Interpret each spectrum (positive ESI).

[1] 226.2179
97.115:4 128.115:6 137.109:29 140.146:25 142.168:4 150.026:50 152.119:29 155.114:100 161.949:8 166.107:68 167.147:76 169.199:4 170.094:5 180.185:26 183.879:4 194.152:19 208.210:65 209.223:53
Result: Ion formula probably C14H28NO+. A better scan would help confirm this. Some main peaks are unassigned, so the spectrum may be mixed. Observed at 32.5 min.

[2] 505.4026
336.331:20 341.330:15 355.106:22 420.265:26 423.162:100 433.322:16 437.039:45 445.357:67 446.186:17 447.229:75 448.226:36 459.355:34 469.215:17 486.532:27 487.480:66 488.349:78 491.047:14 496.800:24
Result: Ion formula probably C30H53N2O4+. A better scan would help confirm this. Some main peaks are unassigned, so the spectrum may be mixed. Observed at 31.8 min.

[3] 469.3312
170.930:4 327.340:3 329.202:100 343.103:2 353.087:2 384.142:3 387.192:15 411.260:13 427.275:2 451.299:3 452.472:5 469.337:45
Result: Ion formula probably C28H46NaO4+. A better scan would help confirm this. Some main peaks are unassigned, so the spectrum may be mixed. Observed at 31.8 min.

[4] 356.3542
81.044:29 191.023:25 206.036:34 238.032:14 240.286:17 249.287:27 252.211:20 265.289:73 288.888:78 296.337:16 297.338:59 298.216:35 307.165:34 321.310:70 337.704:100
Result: Ion formula probably C22H46NO2+. A better scan would help confirm this. Observed at 32.1 min.

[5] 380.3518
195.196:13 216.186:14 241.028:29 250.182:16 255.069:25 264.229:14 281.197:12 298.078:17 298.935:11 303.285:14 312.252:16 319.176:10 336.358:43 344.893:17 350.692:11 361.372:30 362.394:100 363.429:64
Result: Ion formula probably C22H47NNaO2+. This ion alone may not settle the call. Observed at 32.6 min.

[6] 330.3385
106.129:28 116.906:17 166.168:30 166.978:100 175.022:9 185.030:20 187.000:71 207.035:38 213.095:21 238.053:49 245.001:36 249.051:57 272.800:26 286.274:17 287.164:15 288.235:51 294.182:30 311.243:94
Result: Ion formula probably C20H44NO2+. A better scan would help confirm this. Some main peaks are unassigned, so the spectrum may be mixed. Observed at 32.3 min.

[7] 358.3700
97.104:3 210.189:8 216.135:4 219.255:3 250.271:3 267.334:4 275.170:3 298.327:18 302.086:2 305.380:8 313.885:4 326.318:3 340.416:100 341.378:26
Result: Ion formula probably C22H48NO2+. A better scan would help confirm this. Observed at 32.2 min.

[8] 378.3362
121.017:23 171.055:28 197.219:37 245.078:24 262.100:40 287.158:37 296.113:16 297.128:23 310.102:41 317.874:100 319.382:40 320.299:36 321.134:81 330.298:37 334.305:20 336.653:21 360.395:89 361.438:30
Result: Composition C22H45NNaO2+; not identified further. This ion alone may not settle the call. Some main peaks are unassigned, so the spectrum may be mixed. Observed at 32.1 min.

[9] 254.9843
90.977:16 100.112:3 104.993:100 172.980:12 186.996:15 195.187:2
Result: Reads as salt cluster ion (C5H7O6Na4+). Confidence 0.97. Observed at 31.8 min.

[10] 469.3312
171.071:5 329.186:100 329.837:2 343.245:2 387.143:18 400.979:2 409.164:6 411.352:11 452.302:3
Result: Ion formula probably C28H46NaO4+. A better scan would help confirm this. Some main peaks are unassigned, so the spectrum may be mixed. Observed at 32.6 min.

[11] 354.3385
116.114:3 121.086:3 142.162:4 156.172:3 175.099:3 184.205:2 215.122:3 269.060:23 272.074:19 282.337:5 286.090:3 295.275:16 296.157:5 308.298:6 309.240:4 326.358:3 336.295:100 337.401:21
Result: Ion formula probably C22H44NO2+. A better scan would help confirm this. Some main peaks are unassigned, so the spectrum may be mixed. Observed at 32.6 min.

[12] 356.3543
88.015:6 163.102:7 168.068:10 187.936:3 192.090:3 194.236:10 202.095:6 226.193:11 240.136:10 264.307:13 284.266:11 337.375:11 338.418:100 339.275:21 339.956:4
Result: Ion formula probably C22H46NO2+. Some main peaks are unassigned, so the spectrum may be mixed. Observed at 32.7 min.

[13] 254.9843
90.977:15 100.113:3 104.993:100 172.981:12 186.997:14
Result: Reads as salt cluster ion (C5H7O6Na4+). Confidence 0.97. Observed at 32.7 min.

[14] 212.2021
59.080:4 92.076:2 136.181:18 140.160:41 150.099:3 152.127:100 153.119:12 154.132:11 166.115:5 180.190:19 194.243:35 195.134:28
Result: Ion formula probably C13H26NO+. A better scan would help confirm this. Some main peaks are unassigned, so the spectrum may be mixed. Observed at 32.1 min.

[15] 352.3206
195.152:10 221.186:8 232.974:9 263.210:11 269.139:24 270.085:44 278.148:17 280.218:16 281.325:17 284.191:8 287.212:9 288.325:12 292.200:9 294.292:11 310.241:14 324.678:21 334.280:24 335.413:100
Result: Ion formula probably C20H43NNaO2+. This ion alone may not settle the call. Some main peaks are unassigned, so the spectrum may be mixed. Observed at 32.1 min.

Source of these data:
Sample origin: Homo sapiens
Acquired on: LTQ Orbitrap Velos
Preparation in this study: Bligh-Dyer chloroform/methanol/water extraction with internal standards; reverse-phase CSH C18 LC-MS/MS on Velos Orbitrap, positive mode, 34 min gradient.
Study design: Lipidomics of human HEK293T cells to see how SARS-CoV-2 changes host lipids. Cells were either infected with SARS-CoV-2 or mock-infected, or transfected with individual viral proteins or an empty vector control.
Treatment: viral protein NSP11 plasmid
Material: cells
Time: 48 h
Strain: HEK293T
Study: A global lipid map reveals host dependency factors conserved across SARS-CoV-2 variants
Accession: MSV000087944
